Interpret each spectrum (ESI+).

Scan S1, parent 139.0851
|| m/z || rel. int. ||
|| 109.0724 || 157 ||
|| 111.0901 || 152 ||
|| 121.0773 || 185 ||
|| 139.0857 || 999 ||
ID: C7H11N2O+; most likely C7H10N2O as [M+H]+. No structure assigned. Retention 423 s.
Structure candidates for C7H10N2O [M+H]+, most likely first: 28% N-(5-imino-3-methylcyclopenten-1-yl)formamide, CC1C=C(NC=O)C(=N)C1 | 9% 2-(4,5-dihydroimidazol-1-yl)but-3-enal, C=CC(C=O)N1C=NCC1 | 63% not listed
Peak formulas, by exact mass: 139.0857 = precursor | 121.0773 = C7H9N2+ (H2O lost) | 111.0901 = C6H11N2+ (CO lost)

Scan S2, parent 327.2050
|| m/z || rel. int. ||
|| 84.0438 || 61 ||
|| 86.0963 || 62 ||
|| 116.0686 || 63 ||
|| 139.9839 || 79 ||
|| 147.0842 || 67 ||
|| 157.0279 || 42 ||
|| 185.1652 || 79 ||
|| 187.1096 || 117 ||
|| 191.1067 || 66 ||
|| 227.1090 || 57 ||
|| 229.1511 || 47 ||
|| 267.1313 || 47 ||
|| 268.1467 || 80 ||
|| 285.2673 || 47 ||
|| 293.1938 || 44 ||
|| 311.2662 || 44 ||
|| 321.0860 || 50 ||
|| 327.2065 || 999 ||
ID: By mass alone: 116.0686 C5H10NO2+, 86.0963 C5H12N+. Commonly read as 86.0963 (leucine or isoleucine immonium), though other structures fit. No confident formula. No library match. Retention 324 s.

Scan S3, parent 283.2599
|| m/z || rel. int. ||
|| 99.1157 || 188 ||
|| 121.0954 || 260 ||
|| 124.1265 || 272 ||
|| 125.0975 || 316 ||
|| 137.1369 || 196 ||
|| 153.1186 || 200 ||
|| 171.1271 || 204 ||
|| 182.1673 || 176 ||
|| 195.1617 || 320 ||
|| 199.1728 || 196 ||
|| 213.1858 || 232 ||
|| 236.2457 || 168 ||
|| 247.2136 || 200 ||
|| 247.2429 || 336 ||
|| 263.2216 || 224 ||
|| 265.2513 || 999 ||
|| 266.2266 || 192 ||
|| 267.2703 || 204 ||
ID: Tentative composition C18H35O2+. Retention 412 s.

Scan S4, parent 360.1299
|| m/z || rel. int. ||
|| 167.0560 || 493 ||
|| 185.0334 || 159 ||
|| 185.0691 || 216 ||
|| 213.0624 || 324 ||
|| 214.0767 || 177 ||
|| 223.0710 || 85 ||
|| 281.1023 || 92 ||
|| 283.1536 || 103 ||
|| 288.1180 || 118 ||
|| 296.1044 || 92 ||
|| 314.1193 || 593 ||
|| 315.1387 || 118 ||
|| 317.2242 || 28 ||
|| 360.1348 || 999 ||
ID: Ion formula C21H18N3O3+; adduct and structure open. A better scan would help confirm this. Retention 315 s.
Peak formulas, by exact mass: 360.1348 = precursor | 185.0691 = C11H9N2O+

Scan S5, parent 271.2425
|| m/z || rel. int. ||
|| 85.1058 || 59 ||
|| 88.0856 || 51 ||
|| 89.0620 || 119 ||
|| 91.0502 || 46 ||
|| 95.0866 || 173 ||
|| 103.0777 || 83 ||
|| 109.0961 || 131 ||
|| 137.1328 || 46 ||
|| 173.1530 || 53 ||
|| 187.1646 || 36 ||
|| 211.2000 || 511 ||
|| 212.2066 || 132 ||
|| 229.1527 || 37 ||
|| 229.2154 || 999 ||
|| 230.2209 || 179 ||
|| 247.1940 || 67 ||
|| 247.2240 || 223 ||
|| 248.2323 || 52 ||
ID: By mass alone: 95.0866 C7H11+. No confident formula. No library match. Retention 420 s.

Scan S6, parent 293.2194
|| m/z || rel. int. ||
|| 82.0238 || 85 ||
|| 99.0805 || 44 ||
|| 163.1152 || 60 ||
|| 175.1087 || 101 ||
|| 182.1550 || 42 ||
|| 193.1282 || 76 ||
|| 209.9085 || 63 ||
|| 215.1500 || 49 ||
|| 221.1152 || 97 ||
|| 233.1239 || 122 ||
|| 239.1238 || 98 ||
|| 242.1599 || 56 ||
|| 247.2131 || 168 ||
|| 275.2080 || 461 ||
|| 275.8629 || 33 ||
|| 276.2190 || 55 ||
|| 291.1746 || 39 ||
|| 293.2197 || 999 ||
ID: Neutral losses: H2O to 275.2080, CH2O2 to 247.2131. Ranked ion formulas (unconfirmed): C12H29N4O4+ (52% of fragment height). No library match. Retention 307 s.

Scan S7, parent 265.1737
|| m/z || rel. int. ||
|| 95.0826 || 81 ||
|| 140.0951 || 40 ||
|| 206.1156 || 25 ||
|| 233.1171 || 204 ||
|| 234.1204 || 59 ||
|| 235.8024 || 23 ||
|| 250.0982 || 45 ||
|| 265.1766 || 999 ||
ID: Tentative composition C14H26NaO3+. This ion alone may not settle the call. Retention 309 s.

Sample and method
Species: Staphylococcus saprophyticus
Instrument: maXis
Study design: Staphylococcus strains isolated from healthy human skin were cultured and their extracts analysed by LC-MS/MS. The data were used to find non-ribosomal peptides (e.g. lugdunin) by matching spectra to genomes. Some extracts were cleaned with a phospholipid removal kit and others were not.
Run details: medium: Tryptic Soy Broth; material: bacterial culture supernatant extract; setting: healthy human skin isolate; extract: methanol
Study: Staphylococcus healthy skin isolates
